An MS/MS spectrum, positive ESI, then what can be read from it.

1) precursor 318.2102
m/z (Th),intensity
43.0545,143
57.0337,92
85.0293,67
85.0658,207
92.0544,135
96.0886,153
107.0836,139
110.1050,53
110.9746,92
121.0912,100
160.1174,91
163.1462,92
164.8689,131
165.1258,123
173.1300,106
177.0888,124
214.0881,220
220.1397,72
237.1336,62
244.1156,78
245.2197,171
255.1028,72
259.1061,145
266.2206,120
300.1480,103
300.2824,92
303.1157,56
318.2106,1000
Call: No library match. No confident formula. By mass alone: 85.0658 C5H9O+, 85.0293 C4H5O2+, 57.0337 C3H5O+, 43.0545 C3H7+.

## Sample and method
Source: Homo sapiens
MS platform: 6545 Q-TOF LC/MS
Dataset: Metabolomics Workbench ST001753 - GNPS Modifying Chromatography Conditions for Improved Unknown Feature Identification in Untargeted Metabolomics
